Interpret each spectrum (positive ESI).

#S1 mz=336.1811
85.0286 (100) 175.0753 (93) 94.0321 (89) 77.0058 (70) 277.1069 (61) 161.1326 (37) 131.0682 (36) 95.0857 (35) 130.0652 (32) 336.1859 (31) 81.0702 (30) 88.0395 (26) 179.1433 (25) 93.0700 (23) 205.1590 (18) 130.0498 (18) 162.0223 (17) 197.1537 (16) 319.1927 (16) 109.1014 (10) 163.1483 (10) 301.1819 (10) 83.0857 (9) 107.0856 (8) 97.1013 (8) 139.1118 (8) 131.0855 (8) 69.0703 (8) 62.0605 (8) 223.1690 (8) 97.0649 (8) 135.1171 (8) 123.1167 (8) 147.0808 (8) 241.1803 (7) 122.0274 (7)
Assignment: Precursor loses C3H9N to 277.1069. By mass alone: 163.1483 C12H19+, 161.1326 C12H17+, 139.1118 C9H15O+, 135.1171 C10H15+, 131.0855 C10H11+, 130.0652 C9H8N+, 130.0498 C5H8NO3+, 123.1167 C9H15+, 109.1014 C8H13+, 107.0856 C8H11+, 97.1013 C7H13+, 97.0649 C6H9O+, 95.0857 C7H11+, 93.0700 C7H9+, 88.0395 C3H6NO2+, 85.0286 C4H5O2+, 83.0857 C6H11+, 81.0702 C6H9+, 69.0703 C5H9+, 62.0605 C2H8NO+. Possible markers: 130.0652 (indole methylene). No confident formula. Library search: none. tR 3.5 min.

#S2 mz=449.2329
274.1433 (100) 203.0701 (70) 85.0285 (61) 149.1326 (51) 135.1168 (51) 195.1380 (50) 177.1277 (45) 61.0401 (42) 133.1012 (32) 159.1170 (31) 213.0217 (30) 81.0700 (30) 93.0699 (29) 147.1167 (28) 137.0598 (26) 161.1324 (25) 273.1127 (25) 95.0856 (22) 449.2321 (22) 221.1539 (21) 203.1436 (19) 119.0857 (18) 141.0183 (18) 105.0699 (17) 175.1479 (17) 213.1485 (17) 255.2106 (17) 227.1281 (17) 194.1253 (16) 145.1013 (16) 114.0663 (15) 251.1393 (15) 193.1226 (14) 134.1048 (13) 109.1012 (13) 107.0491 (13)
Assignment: Ion formula probably C20H37N2O7S+. This scan alone may not settle the call. Estimated probability 0.57. tR 3.4 min.
Annotated peaks: 449.2321 C20H37N2O7S+ (precursor) | 273.1127 C8H21N2O6S+ | 255.2106 C19H27+ | 251.1393 C13H19N2O3+ | 227.1281 C12H19O4+ | 221.1539 C14H21O2+ | 213.1485 C12H21O3+ | 213.0217 C9H9O4S+ | 203.1436 C14H19O+ | 203.0701 C12H11O3+ | 195.1380 C12H19O2+ | 193.1226 C12H17O2+ | 177.1277 C12H17O+ | 175.1479 C13H19+ | 161.1324 C12H17+ | 159.1170 C12H15+ | 149.1326 C11H17+ | 147.1167 C11H15+ | 145.1013 C11H13+ | 141.0183 C6H5O4+ | 137.0598 C8H9O2+ | 135.1168 C10H15+ | 133.1012 C10H13+ | 119.0857 C9H11+ | 109.1012 C8H13+ | 107.0491 C7H7O+ | 105.0699 C8H9+ | 95.0856 C7H11+ | 93.0699 C7H9+ | 85.0285 C4H5O2+ | 81.0700 C6H9+

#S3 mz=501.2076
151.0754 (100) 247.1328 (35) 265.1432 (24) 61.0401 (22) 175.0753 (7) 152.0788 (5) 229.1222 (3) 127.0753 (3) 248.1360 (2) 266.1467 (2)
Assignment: Ranked ion formulas (unconfirmed): C22H33N2O11+ 0.56. Under C22H33N2O11+: assigned ions: 265.1432 C15H21O4+, 247.1328 C15H19O3+, 175.0753 C11H11O2+, 151.0754 C9H11O2+. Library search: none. tR 3.5 min.

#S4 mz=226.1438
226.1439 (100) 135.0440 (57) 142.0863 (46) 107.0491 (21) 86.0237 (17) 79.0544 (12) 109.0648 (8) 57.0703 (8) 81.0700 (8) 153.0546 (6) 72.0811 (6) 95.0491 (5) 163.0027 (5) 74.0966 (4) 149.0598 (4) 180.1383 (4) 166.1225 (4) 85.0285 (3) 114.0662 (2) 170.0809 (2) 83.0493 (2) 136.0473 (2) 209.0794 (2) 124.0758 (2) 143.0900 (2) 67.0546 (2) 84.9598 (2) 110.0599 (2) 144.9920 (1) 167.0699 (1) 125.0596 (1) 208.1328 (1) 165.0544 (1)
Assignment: Composition C12H20NO3+; not identified further. Estimated probability 0.99. tR 3.4 min.
Annotated peaks: 226.1439 C12H20NO3+ (precursor) | 180.1383 C11H18NO+ | 170.0809 C8H12NO3+ | 166.1225 C10H16NO+ | 153.0546 C8H9O3+ | 149.0598 C9H9O2+ | 142.0863 C7H12NO2+ | 109.0648 C7H9O+ | 107.0491 C7H7O+ | 95.0491 C6H7O+ | 86.0237 C3H4NO2+ | 85.0285 C4H5O2+ | 81.0700 C6H9+ | 79.0544 C6H7+ | 74.0966 C4H12N+ | 72.0811 C4H10N+ | 57.0703 C4H9+

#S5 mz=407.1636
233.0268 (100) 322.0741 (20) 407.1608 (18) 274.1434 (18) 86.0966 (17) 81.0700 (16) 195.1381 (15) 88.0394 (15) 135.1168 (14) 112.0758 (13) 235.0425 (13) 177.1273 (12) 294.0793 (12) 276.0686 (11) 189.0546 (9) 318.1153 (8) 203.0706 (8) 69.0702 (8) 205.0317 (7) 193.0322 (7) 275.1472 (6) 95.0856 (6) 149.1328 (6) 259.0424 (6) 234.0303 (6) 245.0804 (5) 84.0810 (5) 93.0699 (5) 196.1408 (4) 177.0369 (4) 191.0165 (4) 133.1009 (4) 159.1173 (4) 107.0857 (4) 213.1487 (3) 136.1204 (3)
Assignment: Ion C20H27N2O5S+, likely [M+H]+ of C20H26N2O5S; structure open. Class: Carboxylic acids and derivatives. This scan alone may not settle the call. Estimated probability 0.88. tR 3.5 min.
Annotated peaks: 407.1608 C20H27N2O5S+ (precursor) | 322.0741 C15H16NO5S+ | 318.1153 C17H20NO3S+ | 294.0793 C14H16NO4S+ | 276.0686 C14H14NO3S+ | 274.1434 C16H20NO3+ | 259.0424 C14H11O3S+ | 245.0804 C14H13O4+ | 235.0425 C12H11O3S+ | 233.0268 C12H9O3S+ | 205.0317 C11H9O2S+ | 203.0706 C12H11O3+ | 195.1381 C12H19O2+ | 193.0322 C10H9O2S+ | 191.0165 C10H7O2S+ | 189.0546 C11H9O3+ | 177.1273 C12H17O+ | 177.0369 C10H9OS+ | 149.1328 C11H17+ | 135.1168 C10H15+ | 112.0758 C6H10NO+ | 95.0856 C7H11+ | 93.0699 C7H9+ | 88.0394 C3H6NO2+ | 86.0966 C5H12N+ | 84.0810 C5H10N+ | 81.0700 C6H9+ | 69.0702 C5H9+

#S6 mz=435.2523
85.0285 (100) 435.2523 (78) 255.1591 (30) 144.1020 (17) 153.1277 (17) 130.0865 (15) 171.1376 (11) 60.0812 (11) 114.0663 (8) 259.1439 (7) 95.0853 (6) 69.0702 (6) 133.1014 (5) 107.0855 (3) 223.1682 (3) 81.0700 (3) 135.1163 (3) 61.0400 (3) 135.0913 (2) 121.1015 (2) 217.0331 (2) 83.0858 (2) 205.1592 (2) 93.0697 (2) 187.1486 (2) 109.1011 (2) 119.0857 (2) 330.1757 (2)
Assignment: By mass alone: 153.1277 C10H17O+, 144.1020 C7H14NO2+, 133.1014 C10H13+, 130.0865 C6H12NO2+, 114.0663 C4H8N3O+, 95.0853 C7H11+, 85.0285 C4H5O2+, 69.0702 C5H9+, 60.0812 C3H10N+. Possible markers: 85.0285 (the acylcarnitine marker). No confident formula. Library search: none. tR 3.4 min.

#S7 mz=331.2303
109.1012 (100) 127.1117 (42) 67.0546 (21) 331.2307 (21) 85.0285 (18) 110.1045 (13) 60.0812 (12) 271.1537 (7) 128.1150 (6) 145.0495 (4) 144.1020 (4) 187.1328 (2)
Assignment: A weak lead: CAR 10:1;O, C17H31NO5, [M+H]+. What was isolated is the M+1 isotope of that ion. Estimated probability 0.61. tR 3.5 min.

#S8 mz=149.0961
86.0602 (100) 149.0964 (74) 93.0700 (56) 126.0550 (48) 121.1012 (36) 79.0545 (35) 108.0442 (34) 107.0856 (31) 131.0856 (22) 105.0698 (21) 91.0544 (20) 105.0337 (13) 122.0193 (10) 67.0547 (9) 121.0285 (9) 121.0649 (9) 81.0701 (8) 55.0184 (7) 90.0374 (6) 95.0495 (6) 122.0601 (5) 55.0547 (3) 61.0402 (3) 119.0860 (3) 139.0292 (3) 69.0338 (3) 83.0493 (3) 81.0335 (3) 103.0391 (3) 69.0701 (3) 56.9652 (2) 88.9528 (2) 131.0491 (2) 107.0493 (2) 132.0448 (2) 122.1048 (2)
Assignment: Composition C10H13O+; not identified further. Estimated probability 1.00. tR 3.4 min.
Annotated peaks: 149.0964 C10H13O+ (precursor) | 131.0856 C10H11+ | 121.1012 C9H13+ | 121.0649 C8H9O+ | 107.0856 C8H11+ | 105.0698 C8H9+ | 105.0337 C7H5O+ | 95.0495 C6H7O+ | 93.0700 C7H9+ | 91.0544 C7H7+ | 81.0701 C6H9+ | 79.0545 C6H7+ | 67.0547 C5H7+ | 55.0184 C3H3O+

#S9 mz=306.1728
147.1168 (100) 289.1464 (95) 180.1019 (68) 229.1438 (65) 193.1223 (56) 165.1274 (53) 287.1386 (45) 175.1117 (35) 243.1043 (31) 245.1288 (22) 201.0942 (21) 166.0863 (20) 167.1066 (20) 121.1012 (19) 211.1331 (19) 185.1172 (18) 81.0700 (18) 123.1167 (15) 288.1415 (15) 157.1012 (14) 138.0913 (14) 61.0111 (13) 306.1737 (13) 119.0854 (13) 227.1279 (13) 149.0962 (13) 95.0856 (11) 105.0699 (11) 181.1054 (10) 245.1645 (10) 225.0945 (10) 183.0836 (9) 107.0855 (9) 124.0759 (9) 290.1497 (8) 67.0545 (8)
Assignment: Precursor loses NH3 to 289.1464. Ranked ion formulas (unconfirmed): C14H28NO4S+ 0.85. Under C14H28NO4S+: fragments: 289.1464 C14H25O4S+, 243.1043 C12H19O3S+, 229.1438 C12H21O4+, 227.1279 C12H19O4+, 225.0945 C12H17O2S+, 211.1331 C12H19O3+, 201.0942 C10H17O2S+, 193.1223 C12H17O2+, 185.1172 C10H17O3+, 175.1117 C12H15O+, 167.1066 C10H15O2+, 166.0863 C9H12NO2+, 165.1274 C11H17O+, 157.1012 C12H13+, 149.0962 C10H13O+, 147.1168 C11H15+, 138.0913 C8H12NO+, 124.0759 C7H10NO+, 123.1167 C9H15+, 121.1012 C9H13+, 119.0854 C9H11+, 107.0855 C8H11+, 105.0699 C8H9+, 95.0856 C7H11+, 81.0700 C6H9+, 67.0545 C5H7+, 61.0111 C2H5S+. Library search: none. tR 3.4 min.

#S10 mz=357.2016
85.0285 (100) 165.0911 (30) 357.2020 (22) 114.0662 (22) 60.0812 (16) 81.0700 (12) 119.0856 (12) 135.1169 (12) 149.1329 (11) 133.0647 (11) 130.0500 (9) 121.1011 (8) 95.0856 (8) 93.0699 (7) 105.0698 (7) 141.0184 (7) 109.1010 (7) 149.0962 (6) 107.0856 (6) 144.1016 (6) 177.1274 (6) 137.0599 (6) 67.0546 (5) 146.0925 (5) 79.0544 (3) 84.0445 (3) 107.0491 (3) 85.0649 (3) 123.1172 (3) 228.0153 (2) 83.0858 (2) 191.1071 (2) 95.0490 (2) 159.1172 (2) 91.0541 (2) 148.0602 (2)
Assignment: Ion formula probably C17H29N2O6+. The call may need more than this one scan. Estimated probability 0.62. tR 3.5 min.
Annotated peaks: 357.2020 C17H29N2O6+ (precursor) | 177.1274 C12H17O+ | 165.0911 C10H13O2+ | 149.1329 C11H17+ | 149.0962 C10H13O+ | 144.1016 C7H14NO2+ | 141.0184 C6H5O4+ | 137.0599 C8H9O2+ | 135.1169 C10H15+ | 133.0647 C9H9O+ | 130.0500 C5H8NO3+ | 121.1011 C9H13+ | 119.0856 C9H11+ | 109.1010 C8H13+ | 107.0856 C8H11+ | 105.0698 C8H9+ | 95.0856 C7H11+ | 93.0699 C7H9+ | 85.0285 C4H5O2+ | 81.0700 C6H9+ | 67.0546 C5H7+ | 60.0812 C3H10N+

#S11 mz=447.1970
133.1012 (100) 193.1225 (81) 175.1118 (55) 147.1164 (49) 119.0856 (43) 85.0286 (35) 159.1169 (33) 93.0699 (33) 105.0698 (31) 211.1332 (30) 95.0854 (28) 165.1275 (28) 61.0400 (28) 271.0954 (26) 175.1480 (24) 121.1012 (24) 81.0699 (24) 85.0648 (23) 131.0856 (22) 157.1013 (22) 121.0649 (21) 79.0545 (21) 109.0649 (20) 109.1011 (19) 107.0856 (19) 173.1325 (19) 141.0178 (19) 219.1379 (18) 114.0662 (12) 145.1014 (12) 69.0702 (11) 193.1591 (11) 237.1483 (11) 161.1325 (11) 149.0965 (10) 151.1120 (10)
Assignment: Ranked ion formulas (unconfirmed): C19H31N2O10+ 0.70. Under C19H31N2O10+: fragments: 271.0954 C16H15O4+, 237.1483 C14H21O3+, 219.1379 C14H19O2+, 211.1332 C12H19O3+, 193.1591 C13H21O+, 193.1225 C12H17O2+, 175.1480 C13H19+, 175.1118 C12H15O+, 173.1325 C13H17+, 165.1275 C11H17O+, 161.1325 C12H17+, 159.1169 C12H15+, 157.1013 C12H13+, 151.1120 C10H15O+, 149.0965 C10H13O+, 147.1164 C11H15+, 145.1014 C11H13+, 141.0178 C6H5O4+, 133.1012 C10H13+, 131.0856 C10H11+, 121.1012 C9H13+, 121.0649 C8H9O+, 119.0856 C9H11+, 109.1011 C8H13+, 109.0649 C7H9O+, 107.0856 C8H11+, 105.0698 C8H9+, 95.0854 C7H11+, 93.0699 C7H9+, 85.0648 C5H9O+, 85.0286 C4H5O2+, 81.0699 C6H9+, 79.0545 C6H7+, 69.0702 C5H9+. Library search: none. tR 3.5 min.

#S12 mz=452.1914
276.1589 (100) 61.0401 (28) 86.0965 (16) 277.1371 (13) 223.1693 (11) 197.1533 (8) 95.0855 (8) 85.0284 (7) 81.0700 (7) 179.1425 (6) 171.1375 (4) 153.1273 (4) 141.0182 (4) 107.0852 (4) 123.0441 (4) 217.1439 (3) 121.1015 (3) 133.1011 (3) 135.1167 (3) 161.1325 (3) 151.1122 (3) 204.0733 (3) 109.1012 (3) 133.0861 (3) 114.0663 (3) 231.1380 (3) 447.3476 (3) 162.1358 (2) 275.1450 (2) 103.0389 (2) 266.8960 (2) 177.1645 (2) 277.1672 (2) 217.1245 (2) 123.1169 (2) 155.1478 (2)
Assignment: Ion C22H30NO9+, likely [M+H]+ of C22H29NO9; structure open. Estimated probability 0.79. tR 3.4 min.
Annotated peaks: 276.1589 C16H22NO3+ | 223.1693 C14H23O2+ | 197.1533 C12H21O2+ | 179.1425 C12H19O+ | 171.1375 C10H19O2+ | 153.1273 C10H17O+ | 141.0182 C6H5O4+ | 95.0855 C7H11+ | 86.0965 C5H12N+ | 85.0284 C4H5O2+ | 81.0700 C6H9+

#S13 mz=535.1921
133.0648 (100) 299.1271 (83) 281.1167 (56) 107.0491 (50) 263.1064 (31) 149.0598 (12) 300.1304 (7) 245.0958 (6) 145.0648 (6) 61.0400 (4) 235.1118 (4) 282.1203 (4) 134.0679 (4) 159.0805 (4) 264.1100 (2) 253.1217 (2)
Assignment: Tentatively N-phenylacetyl-methionine, CSCCC(NC(=O)Cc1ccccc1)C(=O)O (C13H17NO3S, [2M+H]+). Another ion of the same compound would help confirm this. Estimated probability 0.65. tR 3.5 min.
Annotated peaks: 149.0598 C9H9O2+ | 145.0648 C10H9O+ | 133.0648 C9H9O+ | 107.0491 C7H7O+

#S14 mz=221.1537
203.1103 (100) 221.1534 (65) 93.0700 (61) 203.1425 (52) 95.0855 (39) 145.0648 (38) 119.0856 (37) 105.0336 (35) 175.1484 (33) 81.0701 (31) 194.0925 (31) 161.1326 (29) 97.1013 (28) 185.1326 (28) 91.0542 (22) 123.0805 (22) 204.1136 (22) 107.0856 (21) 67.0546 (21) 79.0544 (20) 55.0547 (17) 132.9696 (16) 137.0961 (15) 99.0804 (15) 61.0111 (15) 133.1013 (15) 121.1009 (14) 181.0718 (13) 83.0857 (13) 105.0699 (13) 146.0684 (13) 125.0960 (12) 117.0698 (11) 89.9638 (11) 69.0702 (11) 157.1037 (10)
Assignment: Composition C14H21O2+; not identified further. Estimated probability 1.00. tR 3.5 min.
Annotated peaks: 221.1534 C14H21O2+ (precursor) | 203.1425 C14H19O+ | 185.1326 C14H17+ | 175.1484 C13H19+ | 161.1326 C12H17+ | 137.0961 C9H13O+ | 133.1013 C10H13+ | 125.0960 C8H13O+ | 123.0805 C8H11O+ | 121.1009 C9H13+ | 119.0856 C9H11+ | 117.0698 C9H9+ | 107.0856 C8H11+ | 105.0699 C8H9+ | 105.0336 C7H5O+ | 99.0804 C6H11O+ | 97.1013 C7H13+ | 95.0855 C7H11+ | 93.0700 C7H9+ | 91.0542 C7H7+ | 83.0857 C6H11+ | 81.0701 C6H9+ | 79.0544 C6H7+ | 69.0702 C5H9+ | 67.0546 C5H7+ | 55.0547 C4H7+

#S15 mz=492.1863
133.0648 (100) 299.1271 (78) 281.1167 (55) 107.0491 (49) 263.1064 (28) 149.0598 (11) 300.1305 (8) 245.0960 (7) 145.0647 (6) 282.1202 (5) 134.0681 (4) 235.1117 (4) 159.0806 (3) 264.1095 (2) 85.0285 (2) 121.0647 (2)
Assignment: Tentatively Enterolactone 3''-glucuronide, O=C1OCC(Cc2cccc(OC3OC(C(=O)O)C(O)C(O)C3O)c2)C1Cc1cccc(O)c1 or a related isomer (C24H26O10, [M+NH4]+). Class: Lignan glycosides. Estimated probability 0.52. tR 3.5 min.
Possible structures for C24H26O10 [M+NH4]+ (probability): Enterolactone 3''-glucuronide, O=C1OCC(Cc2cccc(OC3OC(C(=O)O)C(O)C(O)C3O)c2)C1Cc1cccc(O)c1: 26% | Enterolactone 3'-glucuronide, O=C1OCC(Cc2cccc(O)c2)C1Cc1cccc(OC2OC(C(=O)O)C(O)C(O)C2O)c1: 24% | none of these: 50%
Annotated peaks: 299.1271 C18H19O4+ | 281.1167 C18H17O3+ | 263.1064 C18H15O2+ | 245.0960 C18H13O+ | 149.0598 C9H9O2+ | 145.0647 C10H9O+ | 133.0648 C9H9O+ | 107.0491 C7H7O+

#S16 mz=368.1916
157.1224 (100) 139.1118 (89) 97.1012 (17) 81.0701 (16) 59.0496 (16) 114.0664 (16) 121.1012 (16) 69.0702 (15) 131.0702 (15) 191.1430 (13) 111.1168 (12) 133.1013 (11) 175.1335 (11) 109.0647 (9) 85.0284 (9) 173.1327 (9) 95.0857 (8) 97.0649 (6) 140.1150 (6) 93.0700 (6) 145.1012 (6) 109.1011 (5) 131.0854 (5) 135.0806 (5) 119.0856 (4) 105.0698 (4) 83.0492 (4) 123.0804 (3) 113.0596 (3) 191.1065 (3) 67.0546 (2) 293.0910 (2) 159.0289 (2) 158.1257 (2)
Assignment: Ion C15H30NO9+, likely [M+NH4]+ of C15H26O9; structure open. This scan alone may not settle the call. Estimated probability 0.91. tR 3.4 min.
Annotated peaks: 191.1430 C13H19O+ | 175.1335 C9H19O3+ | 173.1327 C13H17+ | 157.1224 C9H17O2+ | 145.1012 C11H13+ | 139.1118 C9H15O+ | 135.0806 C9H11O+ | 133.1013 C10H13+ | 131.0854 C10H11+ | 131.0702 C6H11O3+ | 121.1012 C9H13+ | 119.0856 C9H11+ | 111.1168 C8H15+ | 109.1011 C8H13+ | 109.0647 C7H9O+ | 105.0698 C8H9+ | 97.1012 C7H13+ | 97.0649 C6H9O+ | 95.0857 C7H11+ | 93.0700 C7H9+ | 85.0284 C4H5O2+ | 81.0701 C6H9+ | 69.0702 C5H9+ | 59.0496 C3H7O+

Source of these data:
Source: Homo sapiens
Instrument: Q Exactive
Sample: method: C18 RP-UHPLC, positive mode, Q Exactive; material: urine; clinical group: type 1 diabetes, overweight
Title: IIN - Seed Urine Data
Tags: Urine, Diabetes, Human
